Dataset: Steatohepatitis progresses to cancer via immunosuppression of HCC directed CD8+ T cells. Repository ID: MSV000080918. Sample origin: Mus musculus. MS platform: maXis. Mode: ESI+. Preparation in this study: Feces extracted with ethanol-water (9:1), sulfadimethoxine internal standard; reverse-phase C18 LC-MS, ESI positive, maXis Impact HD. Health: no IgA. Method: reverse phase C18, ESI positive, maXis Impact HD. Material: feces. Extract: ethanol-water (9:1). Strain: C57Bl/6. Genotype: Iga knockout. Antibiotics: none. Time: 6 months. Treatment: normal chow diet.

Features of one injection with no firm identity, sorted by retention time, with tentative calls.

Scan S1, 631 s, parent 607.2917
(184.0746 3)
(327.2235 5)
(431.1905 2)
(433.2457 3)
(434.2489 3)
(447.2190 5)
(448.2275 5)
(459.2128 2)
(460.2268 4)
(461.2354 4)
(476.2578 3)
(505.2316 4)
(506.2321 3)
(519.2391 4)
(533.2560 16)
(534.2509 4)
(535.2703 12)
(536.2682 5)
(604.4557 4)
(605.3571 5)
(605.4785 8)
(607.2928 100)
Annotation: Ion C36H39N4O5+, likely [M+H]+ of C36H38N4O5; structure open. Class: Tetrapyrroles and derivatives. Confidence 0.74.
Fragment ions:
  184.0746 C10H8N4+•
  431.1905 C30H25NO2+•
  434.2489 C31H32NO+
  448.2275 C31H30NO2+
  460.2268 C32H30NO2+
  461.2354 C30H29N4O+
  506.2321 C33H32NO4+
  519.2391 C32H31N4O3+
  533.2560 C33H33N4O3+
  534.2509 C34H34N2O4+•
  535.2703 C33H35N4O3+
  536.2682 C34H36N2O4+•
  607.2928 precursor

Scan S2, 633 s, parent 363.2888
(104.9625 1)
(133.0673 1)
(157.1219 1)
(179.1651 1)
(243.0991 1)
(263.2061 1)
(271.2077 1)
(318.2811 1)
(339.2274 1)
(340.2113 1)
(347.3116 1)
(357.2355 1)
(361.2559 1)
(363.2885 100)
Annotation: Tentative composition C21H40NaO3+. Another ion of the same compound would help confirm this.

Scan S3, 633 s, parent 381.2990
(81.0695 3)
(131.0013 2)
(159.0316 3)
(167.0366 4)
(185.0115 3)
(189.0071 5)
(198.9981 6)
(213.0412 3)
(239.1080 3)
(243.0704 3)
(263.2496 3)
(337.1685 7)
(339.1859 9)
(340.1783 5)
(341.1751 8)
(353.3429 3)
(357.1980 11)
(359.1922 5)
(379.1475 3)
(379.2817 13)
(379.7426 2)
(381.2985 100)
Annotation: Tentative composition C21H42NaO4+. This scan alone may not settle the call.

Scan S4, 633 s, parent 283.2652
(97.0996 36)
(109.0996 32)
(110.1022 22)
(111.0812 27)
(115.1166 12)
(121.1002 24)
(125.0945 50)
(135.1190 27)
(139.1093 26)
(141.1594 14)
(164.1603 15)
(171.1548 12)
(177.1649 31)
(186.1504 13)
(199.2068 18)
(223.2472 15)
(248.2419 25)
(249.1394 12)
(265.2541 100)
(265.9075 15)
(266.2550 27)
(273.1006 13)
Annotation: Tentative composition C18H35O2+. Some main peaks are unassigned, so the spectrum may be mixed.

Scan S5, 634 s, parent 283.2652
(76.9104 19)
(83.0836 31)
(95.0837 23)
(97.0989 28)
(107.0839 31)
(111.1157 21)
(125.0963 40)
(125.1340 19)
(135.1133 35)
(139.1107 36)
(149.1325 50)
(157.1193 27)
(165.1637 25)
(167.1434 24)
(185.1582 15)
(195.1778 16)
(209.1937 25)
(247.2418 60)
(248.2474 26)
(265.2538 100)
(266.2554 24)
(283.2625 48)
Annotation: The ion is C18H35O2+.

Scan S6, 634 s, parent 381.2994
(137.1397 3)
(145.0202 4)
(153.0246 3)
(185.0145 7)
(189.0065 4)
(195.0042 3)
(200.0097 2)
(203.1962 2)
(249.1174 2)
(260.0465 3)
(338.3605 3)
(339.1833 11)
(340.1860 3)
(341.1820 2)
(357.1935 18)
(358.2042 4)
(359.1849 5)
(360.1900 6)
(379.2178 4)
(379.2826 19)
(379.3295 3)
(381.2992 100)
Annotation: Tentative composition C21H42NaO4+. This scan alone may not settle the call.

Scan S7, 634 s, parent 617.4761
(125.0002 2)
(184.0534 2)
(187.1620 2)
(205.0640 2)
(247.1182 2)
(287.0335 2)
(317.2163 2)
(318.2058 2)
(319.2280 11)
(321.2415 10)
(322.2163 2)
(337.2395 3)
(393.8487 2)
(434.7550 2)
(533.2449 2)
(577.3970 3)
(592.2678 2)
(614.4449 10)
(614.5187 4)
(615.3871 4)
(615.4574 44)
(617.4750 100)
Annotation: Tentative composition C36H66NaO6+. This scan alone may not settle the call.

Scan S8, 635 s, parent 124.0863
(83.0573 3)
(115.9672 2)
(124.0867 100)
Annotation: Reads as inorganic or metal-containing ion. This scan alone may not settle the call. Confidence 0.71.

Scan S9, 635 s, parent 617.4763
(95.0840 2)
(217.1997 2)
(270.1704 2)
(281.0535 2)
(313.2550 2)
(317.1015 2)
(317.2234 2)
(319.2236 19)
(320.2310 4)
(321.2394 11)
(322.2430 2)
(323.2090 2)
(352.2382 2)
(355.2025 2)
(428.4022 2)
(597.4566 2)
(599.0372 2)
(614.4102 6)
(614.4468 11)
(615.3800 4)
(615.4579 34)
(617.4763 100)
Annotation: Tentative composition C36H66NaO6+.

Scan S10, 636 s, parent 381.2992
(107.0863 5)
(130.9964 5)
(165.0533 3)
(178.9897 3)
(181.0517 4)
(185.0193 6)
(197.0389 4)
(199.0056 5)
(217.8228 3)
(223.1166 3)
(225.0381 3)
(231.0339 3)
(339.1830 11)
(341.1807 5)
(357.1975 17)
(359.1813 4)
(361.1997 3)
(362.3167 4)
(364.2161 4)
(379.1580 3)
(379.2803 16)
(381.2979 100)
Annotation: Tentative composition C21H42NaO4+. This scan alone may not settle the call.

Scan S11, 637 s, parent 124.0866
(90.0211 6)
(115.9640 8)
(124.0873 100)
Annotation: The ion is C6H10N3+. This scan alone may not settle the call.

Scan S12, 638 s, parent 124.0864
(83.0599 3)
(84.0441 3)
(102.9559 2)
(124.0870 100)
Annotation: Reads as inorganic or metal-containing ion. This scan alone may not settle the call. Confidence 0.63.

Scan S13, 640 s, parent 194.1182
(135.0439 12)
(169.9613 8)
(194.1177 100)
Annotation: Tentative composition C11H16NO2+. This scan alone may not settle the call. Confidence 0.82.
Fragment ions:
  135.0439 C8H7O2+
  194.1177 precursor

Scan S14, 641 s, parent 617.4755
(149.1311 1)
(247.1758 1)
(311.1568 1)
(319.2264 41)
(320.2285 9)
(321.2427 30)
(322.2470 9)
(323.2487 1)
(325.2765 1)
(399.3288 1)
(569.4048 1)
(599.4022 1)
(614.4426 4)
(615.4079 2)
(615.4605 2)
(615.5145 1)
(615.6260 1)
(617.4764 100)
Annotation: Ion C36H66NaO6+, likely [M+Na]+ of C36H66O6; structure open. Confidence 0.76.
Fragment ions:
  321.2427 C20H33O3+
  617.4764 precursor

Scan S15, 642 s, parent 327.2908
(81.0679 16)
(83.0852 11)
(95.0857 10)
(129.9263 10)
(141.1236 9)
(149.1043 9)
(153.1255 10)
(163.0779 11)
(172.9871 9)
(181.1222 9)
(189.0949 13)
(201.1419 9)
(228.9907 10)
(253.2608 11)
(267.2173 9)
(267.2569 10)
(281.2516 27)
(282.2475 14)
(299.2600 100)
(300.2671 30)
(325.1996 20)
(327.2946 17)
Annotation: Tentative composition C20H39O3+. Confidence 0.83.
Fragment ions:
  83.0852 C6H11+
  95.0857 C7H11+
  299.2600 C18H35O3+
